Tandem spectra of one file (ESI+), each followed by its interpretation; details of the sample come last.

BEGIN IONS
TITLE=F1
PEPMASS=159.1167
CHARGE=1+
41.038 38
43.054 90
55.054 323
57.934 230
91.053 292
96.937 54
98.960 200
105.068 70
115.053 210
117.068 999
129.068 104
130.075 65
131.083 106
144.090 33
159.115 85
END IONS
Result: Composition C12H15+; not identified further. Possibly formed in the source. Some main peaks are unassigned, so the spectrum may be mixed. tR 18.9 min.

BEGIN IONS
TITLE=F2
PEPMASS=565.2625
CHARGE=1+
74.058 9
86.096 19
172.072 9
371.219 19
389.164 11
389.228 292 C21H34NaO5+ loss of C6H8O6
390.231 30
415.146 11
547.287 10
565.261 999 C27H42NaO11+ precursor
END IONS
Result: Tentative composition C27H42NaO11+. A better scan would help confirm this. tR 18.4 min.

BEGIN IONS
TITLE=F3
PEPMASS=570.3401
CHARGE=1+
86.096 85 C5H12N+
104.107 999 C5H14NO+
184.072 640 C5H15NO4P+
412.206 120 C17H35NO8P+ loss of C9H18O2
452.239 438 C20H39NO8P+ loss of C6H14O2
453.239 36
516.310 100 C26H47NO7P+ loss of 3 H2O
534.317 285 C26H49NO8P+ loss of 2 H2O
552.328 415 C26H51NO9P+ loss of H2O
553.332 65
570.337 839 C26H53NO10P+ precursor
END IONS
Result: A weak lead: LPC 18:1;O3, C26H52NO10P, [M+H]+. tR 18.6 min.

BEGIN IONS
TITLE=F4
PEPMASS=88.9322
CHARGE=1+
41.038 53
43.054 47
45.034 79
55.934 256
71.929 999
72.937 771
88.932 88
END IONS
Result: Reads as inorganic or metal-containing ion. tR 19.2 min.

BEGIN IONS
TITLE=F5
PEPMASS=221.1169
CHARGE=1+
43.018 402 C2H3O+ loss of C11H14O2
43.054 170 C3H7+ loss of C10H10O3
55.018 999 C3H3O+ loss of C10H14O2
57.070 149 C4H9+ loss of C9H8O3
59.073 171
67.055 206 C5H7+ loss of C8H10O3
71.013 162 C3H3O2+ loss of C10H14O
79.054 382 C6H7+ loss of C7H10O3
81.033 175 C5H5O+ loss of C8H12O2
91.054 710 C7H7+ loss of C6H10O3
93.070 604 C7H9+ loss of C6H8O3
105.069 605 C8H9+ loss of C5H8O3
107.046 189
109.063 152
109.101 172 C8H13+ loss of C5H4O3
119.049 464 C8H7O+ loss of C5H10O2
119.086 523 C9H11+ loss of C4H6O3
129.069 527 C10H9+ loss of C3H8O3
131.084 455
133.064 152 C9H9O+ loss of C4H8O2
133.102 349
142.076 206
143.086 249 C11H11+ loss of C2H6O3
145.101 267 C11H13+ loss of C2H4O3
157.099 432
163.073 184
167.084 167 C13H11+ loss of 3 H2O
179.071 773
END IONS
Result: Likely formula C13H16O3 ([M+H]+, ion C13H17O3+). tR 18.7 min.

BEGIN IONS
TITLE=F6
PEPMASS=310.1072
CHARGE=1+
103.054 197 C8H7+
119.049 452 C8H7O+ loss of C10H9NO3
120.044 61 C7H6NO+ loss of C11H10O3
222.090 163 C15H12NO+ loss of C3H4O3
250.084 373 C16H12NO2+ loss of C2H4O2
292.095 999 C18H14NO3+ loss of H2O
310.106 410 C18H16NO4+ precursor
END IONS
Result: Tentatively O=C(O)CCc1nc(-c2ccc(O)cc2)c(-c2ccccc2)o1 or a related isomer (C18H15NO4, [M+H]+). tR 19.2 min.
Ranked candidates for C18H15NO4 [M+H]+: 0.33 O=C(O)CCc1nc(-c2ccc(O)cc2)c(-c2ccccc2)o1; 0.11 O=C(O)CCc1nc(-c2ccccc2)c(-c2ccc(O)cc2)o1; 0.56 other

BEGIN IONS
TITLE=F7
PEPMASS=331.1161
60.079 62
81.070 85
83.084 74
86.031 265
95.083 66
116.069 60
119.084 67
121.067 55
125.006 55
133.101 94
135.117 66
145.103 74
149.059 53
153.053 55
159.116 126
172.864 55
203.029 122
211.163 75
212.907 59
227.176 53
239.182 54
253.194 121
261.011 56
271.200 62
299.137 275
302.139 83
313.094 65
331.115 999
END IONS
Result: Low-mass fragments fit 135.117 C10H15+, 133.101 C10H13+, 83.084 C6H11+, 81.070 C6H9+. No confident formula. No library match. tR 19.2 min.

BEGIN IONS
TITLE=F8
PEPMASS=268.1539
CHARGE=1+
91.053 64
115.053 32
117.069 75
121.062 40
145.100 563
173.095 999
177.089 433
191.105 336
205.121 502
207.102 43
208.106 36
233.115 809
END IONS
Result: Neutral losses: H2O + NH3 to 233.115, C3H9NO2 to 177.089. Low-mass fragments fit 117.069 C9H9+. No confident formula. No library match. tR 18.8 min.

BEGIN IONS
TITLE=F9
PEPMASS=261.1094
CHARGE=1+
62.025 404
69.033 126 C4H5O+ loss of C9H13NaO3
79.053 206
81.070 176 C6H9+ loss of C7H9NaO4
83.049 176 C5H7O+ loss of C8H11NaO3
83.085 146 C6H11+ loss of C7H7NaO4
93.070 149 C7H9+ loss of C6H9NaO4
105.070 238 C8H9+ loss of C5H9NaO4
109.028 404 C6H5O2+ loss of C7H13NaO2
115.110 120
117.069 122 C9H9+ loss of C4H9NaO4
121.101 204 C9H13+ loss of C4H5NaO4
131.085 370 C10H11+ loss of C3H7NaO4
133.064 142 C9H9O+ loss of C4H9NaO3
143.075 126
145.101 244 C11H13+ loss of C2H5NaO4
149.095 213
158.108 121 C12H14+•
159.116 999 C12H15+ loss of CH3NaO4
163.004 195
173.095 342 C12H13O+ loss of CH5NaO3
173.131 711
186.103 480 C13H14O+•
187.109 862 C11H16NaO+ loss of C2H2O3
201.126 752
205.085 962 C12H13O3+ loss of CH5NaO
229.121 315
261.109 461 C13H18NaO4+ precursor
END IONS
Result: Tentative composition C13H18NaO4+. tR 18.1 min.

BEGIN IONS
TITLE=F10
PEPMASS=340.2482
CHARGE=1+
60.081 234 C3H10N+
67.054 32
81.070 66 C6H9+
85.029 999 C4H5O2+
95.086 77 C7H11+
135.117 56 C10H15+
137.132 58 C10H17+
144.101 43 C7H14NO2+ loss of C12H20O2
161.132 88 C12H17+ loss of C7H17NO4
179.142 79 C12H19O+ loss of C7H15NO3
340.247 417 C19H34NO4+ precursor
END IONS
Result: Likely the lipid CAR 12:2 (C19H33NO4, [M+H]+). tR 19.0 min.

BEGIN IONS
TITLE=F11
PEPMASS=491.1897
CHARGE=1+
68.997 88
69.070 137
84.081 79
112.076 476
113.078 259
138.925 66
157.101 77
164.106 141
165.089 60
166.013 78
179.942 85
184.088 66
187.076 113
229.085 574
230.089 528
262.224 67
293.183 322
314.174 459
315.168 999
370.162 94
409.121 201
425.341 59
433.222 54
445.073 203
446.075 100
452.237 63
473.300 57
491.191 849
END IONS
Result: Composition C23H32NaO10+; not identified further. This ion alone may not settle the call. tR 18.6 min.

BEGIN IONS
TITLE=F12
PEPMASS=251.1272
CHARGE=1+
57.033 132 C3H5O+ loss of C9H15NaO3
57.069 49 C4H9+ loss of C8H11NaO4
81.032 116 C3H6NaO+ loss of C9H14O3
81.070 60 C6H9+ loss of C6H11NaO4
105.069 70
107.085 54 C8H11+ loss of C4H9NaO4
119.087 69
121.101 71 C9H13+ loss of C3H7NaO4
135.079 55
142.076 56
145.098 70
147.113 73
149.058 54 C7H10NaO2+ loss of C5H10O2
149.095 226 C10H13O+ loss of C2H7NaO3
150.060 56
155.084 76
159.047 51
161.095 87 C11H13O+ loss of CH7NaO3
163.110 745 C9H16NaO+ loss of C3H4O3
164.113 60
173.018 93
177.092 93
177.123 48
191.105 999 C10H16NaO2+ loss of C2H4O2
205.122 206
207.100 292 C10H16NaO3+ loss of C2H4O
209.116 541 C12H17O3+ loss of H3NaO
251.126 57 C12H20NaO4+ precursor
END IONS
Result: Tentative composition C12H20NaO4+. This spectrum alone may not be enough to confirm it. tR 19.2 min.

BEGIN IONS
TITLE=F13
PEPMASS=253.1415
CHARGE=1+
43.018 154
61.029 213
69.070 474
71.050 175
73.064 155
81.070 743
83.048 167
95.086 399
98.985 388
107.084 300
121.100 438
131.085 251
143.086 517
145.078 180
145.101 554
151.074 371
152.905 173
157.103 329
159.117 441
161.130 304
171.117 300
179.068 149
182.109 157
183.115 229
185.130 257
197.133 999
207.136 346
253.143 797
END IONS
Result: Neutral losses: CH2O2 to 207.136, C5H8O4 to 121.100, C6H10O4 to 107.084. Low-mass fragments fit 159.117 C12H15+, 145.101 C11H13+, 131.085 C10H11+, 95.086 C7H11+, 81.070 C6H9+, 71.050 C4H7O+, 69.070 C5H9+, 61.029 C2H5O2+, 43.018 C2H3O+. No confident formula. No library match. tR 18.6 min.

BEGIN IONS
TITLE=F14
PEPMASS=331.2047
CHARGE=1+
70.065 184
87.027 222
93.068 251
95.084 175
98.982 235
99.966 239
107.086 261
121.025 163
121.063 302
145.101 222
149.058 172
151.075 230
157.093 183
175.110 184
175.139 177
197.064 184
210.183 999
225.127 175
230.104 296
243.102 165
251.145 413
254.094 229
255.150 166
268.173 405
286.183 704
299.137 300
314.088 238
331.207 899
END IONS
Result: Neutral losses: CH3NO to 286.183. Low-mass fragments fit 145.101 C11H13+, 107.086 C8H11+, 70.065 C4H8N+. Commonly read as 70.065 (proline immonium), though other structures fit. No confident formula. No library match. tR 18.1 min.

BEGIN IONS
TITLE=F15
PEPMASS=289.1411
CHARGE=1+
43.019 50
45.034 36
55.053 48 C4H7+
84.079 34
85.082 40
90.975 54
91.054 42 C7H7+ loss of C8H15NaO4
109.101 33
115.039 33
117.067 37
119.048 37
119.084 61
125.091 31
133.099 38
137.057 106 C6H10NaO2+ loss of C9H12O2
197.070 30
200.174 31
203.070 66
204.072 263
211.147 44
257.113 999 C14H18NaO3+ loss of CH4O
258.115 34
289.139 87 C15H22NaO4+ precursor
END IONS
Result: Tentative composition C15H22NaO4+. tR 18.9 min.

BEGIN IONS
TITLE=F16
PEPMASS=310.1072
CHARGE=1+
103.054 162 C8H7+
119.049 622 C8H7O+ loss of C10H9NO3
120.045 39
133.065 58 C9H9O+ loss of C9H7NO3
222.091 123 C15H12NO+ loss of C3H4O3
250.085 402 C16H12NO2+ loss of C2H4O2
292.096 999 C18H14NO3+ loss of H2O
293.100 37
310.106 385 C18H16NO4+ precursor
END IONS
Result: Tentatively O=C(O)CCc1nc(-c2ccc(O)cc2)c(-c2ccccc2)o1 or a related isomer (C18H15NO4, [M+H]+). tR 18.1 min.
Ranked candidates for C18H15NO4 [M+H]+: 0.33 O=C(O)CCc1nc(-c2ccc(O)cc2)c(-c2ccccc2)o1; 0.11 O=C(O)CCc1nc(-c2ccccc2)c(-c2ccc(O)cc2)o1; 0.56 other

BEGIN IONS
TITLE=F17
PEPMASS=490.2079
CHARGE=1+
84.080 34
86.096 52 C5H12N+
112.075 295 C6H10NO+
169.063 42 C12H9O+
197.058 32
201.089 49 C13H13O2+
229.084 659 C14H13O3+
230.088 35
314.173 999 C19H24NO3+ loss of C6H8O6
315.176 85
END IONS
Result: Likely formula C25H31NO9 ([M+H]+, ion C25H32NO9+). Class: Organooxygen compounds. tR 18.8 min.
Ranked candidates for C25H31NO9 [M+H]+: 0.15 COc1cc(C=CC=CC=CC(=O)N2CCCCC2)ccc1OC1OC(C(=O)O)C(O)C(O)C1O (in silico); 0.85 other

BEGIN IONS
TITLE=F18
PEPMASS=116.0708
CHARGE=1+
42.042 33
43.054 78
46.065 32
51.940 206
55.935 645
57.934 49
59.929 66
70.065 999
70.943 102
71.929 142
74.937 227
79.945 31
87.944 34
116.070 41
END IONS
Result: [M+H]+ of C5H9NO2, probably Proline, O=C(O)C1CCCN1. Some main peaks are unassigned, so the spectrum may be mixed. tR 18.7 min.

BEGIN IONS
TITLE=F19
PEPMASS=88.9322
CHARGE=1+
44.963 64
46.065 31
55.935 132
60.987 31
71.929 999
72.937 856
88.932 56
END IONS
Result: Reads as inorganic or metal-containing ion. tR 18.4 min.

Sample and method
Species: Homo sapiens
MS platform: 6545 Q-TOF LC/MS
Study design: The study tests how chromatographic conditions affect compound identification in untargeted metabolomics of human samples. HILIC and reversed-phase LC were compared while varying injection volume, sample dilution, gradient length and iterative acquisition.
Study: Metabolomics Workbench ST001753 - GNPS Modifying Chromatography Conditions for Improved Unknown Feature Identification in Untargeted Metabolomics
